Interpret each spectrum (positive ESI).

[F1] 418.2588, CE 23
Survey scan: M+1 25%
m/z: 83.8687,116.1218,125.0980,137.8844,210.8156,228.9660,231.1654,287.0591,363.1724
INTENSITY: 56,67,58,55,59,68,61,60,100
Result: Ion formula probably C24H36NO5+. Another ion of the same compound would help confirm this. Much of the strong signal is not assigned to this ion. Eluted at 26.7 min.

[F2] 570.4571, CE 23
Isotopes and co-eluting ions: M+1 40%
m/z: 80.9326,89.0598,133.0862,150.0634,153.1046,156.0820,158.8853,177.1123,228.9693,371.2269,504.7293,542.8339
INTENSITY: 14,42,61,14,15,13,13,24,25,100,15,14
ann: -,C4H9O2+,C6H13O3+,-,-,-,-,C8H17O4+,-,C16H35O9+,-,-
Result: Ion formula probably C29H64NO9+. (p = 0.53). Eluted at 26.7 min.

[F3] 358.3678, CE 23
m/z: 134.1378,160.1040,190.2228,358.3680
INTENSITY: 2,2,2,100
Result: Ion formula probably C22H48NO2+. The spectrum may be mixed. Eluted at 26.7 min.

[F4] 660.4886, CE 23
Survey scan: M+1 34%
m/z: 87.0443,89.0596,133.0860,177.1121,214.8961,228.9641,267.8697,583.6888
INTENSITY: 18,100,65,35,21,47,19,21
ann: C4H7O2+,C4H9O2+,C6H13O3+,C8H17O4+,-,-,-,-
Result: Likely formula C32H66O12 ([M+NH4]+, ion C32H70NO12+). Likely class: Organooxygen compounds. (p = 0.85). Eluted at 26.7 min.
Chance of each structure for C32H66O12 [M+NH4]+: CCCCCCCCCCOCCOCCOCCOCCOCCOCCOCCOCCOCCOCCOCCO 49%; none of these 51%

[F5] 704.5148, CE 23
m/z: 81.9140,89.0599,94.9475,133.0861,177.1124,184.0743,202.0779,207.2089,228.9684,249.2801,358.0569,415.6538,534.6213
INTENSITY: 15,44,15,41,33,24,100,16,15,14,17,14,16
ann: -,C4H9O2+,-,C6H13O3+,C8H17O4+,-,C16H10+•,-,-,-,-,-,-
Result: Ion formula probably C34H74NO13+. (p = 0.53). Eluted at 26.7 min.

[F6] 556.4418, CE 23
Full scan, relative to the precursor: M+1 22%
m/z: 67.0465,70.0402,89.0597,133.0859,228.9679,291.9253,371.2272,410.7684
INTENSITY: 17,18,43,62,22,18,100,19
ann: -,-,C4H9O2+,C6H13O3+,-,-,C16H35O9+,-
Result: [M+NH4]+ of C28H58O9; a weak lead is Octaethylene glycol monododecyl ether, CCCCCCCCCCCCOCCOCCOCCOCCOCCOCCOCCOCCO or something close to it. Likely class: Organooxygen compounds. (p = 0.66). Eluted at 26.7 min.
Chance of each structure for C28H58O9 [M+NH4]+: Octaethylene glycol monododecyl ether, CCCCCCCCCCCCOCCOCCOCCOCCOCCOCCOCCOCCO 66%; none of these 34%

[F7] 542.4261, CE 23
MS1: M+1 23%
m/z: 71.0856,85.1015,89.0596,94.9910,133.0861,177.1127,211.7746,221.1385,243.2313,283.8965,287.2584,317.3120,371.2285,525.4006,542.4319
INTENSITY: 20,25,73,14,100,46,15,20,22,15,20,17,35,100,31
ann: C5H11+,C6H13+,C4H9O2+,-,C6H13O3+,C8H17O4+,-,C10H21O5+,C15H31O2+,-,C17H35O3+,-,C16H35O9+,C27H57O9+,C27H60NO9+ (precursor)
Result: [M+NH4]+ of C27H56O9; a weak lead is CCCCCCCCCCCOCCOCCOCCOCCOCCOCCOCCOCCO or something close to it. Likely class: Organooxygen compounds. (p = 0.52). Eluted at 26.7 min.
Chance of each structure for C27H56O9 [M+NH4]+: CCCCCCCCCCCOCCOCCOCCOCCOCCOCCOCCOCCO 33%; none of these 67%

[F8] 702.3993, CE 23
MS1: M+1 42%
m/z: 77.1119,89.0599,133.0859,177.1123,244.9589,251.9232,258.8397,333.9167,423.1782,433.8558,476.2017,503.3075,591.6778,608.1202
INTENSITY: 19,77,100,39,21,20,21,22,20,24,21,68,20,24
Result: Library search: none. No confident formula. Eluted at 26.7 min.

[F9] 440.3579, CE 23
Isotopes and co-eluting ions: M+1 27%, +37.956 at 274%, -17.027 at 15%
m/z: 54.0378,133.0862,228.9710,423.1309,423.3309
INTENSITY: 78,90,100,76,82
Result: Ion formula probably C22H50NO7+. This scan alone may not settle the call. Eluted at 26.7 min.

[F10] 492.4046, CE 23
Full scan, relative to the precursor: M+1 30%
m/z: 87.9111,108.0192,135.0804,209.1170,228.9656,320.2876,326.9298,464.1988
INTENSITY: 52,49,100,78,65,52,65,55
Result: Ion formula probably C30H54NO4+. Much of the strong signal is not assigned to this ion. Eluted at 26.7 min.

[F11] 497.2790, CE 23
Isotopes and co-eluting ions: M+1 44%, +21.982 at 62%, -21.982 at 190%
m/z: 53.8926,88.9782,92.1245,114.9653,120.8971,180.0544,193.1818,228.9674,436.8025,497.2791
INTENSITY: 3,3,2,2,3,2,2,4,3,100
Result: Ion formula probably C28H43NaO4P+. Another ion of the same compound would help confirm this. Eluted at 26.7 min.

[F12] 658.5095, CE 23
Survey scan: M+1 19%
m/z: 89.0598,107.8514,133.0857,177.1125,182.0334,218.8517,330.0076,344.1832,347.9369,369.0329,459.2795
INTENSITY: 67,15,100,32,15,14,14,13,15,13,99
ann: C4H9O2+,-,C6H13O3+,C8H17O4+,-,-,-,C17H28O7+•,-,-,C20H43O11+
Result: Ion formula probably C33H72NO11+. (p = 0.78). Eluted at 26.7 min.
Chance of each structure for C33H68O11 [M+NH4]+: C13-Alcohol-10-ethoxylate, CCCCCCCCCCCCCOCCOCCOCCOCCOCCOCCOCCOCCOCCOCCO 18%; CCCCCCCCCCCC(C)OCCOCCOCCOCCOCCOCCOCCOCCOCCOCCO 6%; none of these 76%

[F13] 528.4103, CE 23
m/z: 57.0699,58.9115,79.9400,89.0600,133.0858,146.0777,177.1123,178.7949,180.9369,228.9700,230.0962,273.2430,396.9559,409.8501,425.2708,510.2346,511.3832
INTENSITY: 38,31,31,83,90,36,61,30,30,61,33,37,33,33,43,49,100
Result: [M+NH4]+ of C26H54O9; probably CCCCCCCCCCOCCOCCOCCOCCOCCOCCOCCOCCO or a near isomer. Eluted at 26.8 min.

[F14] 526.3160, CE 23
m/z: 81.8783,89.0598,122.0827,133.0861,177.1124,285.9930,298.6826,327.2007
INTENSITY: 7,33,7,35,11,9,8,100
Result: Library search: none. No confident formula. The spectrum may be mixed. Eluted at 26.8 min.

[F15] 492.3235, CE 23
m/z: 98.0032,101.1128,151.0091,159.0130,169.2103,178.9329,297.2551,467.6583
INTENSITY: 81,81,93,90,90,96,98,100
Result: The ion is C28H47NO4P+. Another ion of the same compound would help confirm this. Much of the strong signal is not assigned to this ion. The spectrum may be mixed. Eluted at 26.8 min.

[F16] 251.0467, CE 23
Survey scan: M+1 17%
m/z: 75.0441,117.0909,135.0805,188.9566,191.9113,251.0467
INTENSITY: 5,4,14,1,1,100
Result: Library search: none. Ranked ion formulas (unconfirmed): C12H12O4P+ (score 0.60, explains 58%). The first would be C12H11O4P as [M+H]+. Eluted at 26.8 min.

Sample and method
Sample origin: Homo sapiens
MS platform: Thermo Orbitrap Exploris 240
Study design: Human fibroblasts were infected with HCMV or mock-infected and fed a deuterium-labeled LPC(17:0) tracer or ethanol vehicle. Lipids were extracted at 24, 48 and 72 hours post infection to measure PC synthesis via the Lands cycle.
Treatment: HCMV infection (TB40/E-GFP)
Material: cultured fibroblast cells
Strain: HFF-hTERT fibroblasts
Time: 48 hours post infection
Study: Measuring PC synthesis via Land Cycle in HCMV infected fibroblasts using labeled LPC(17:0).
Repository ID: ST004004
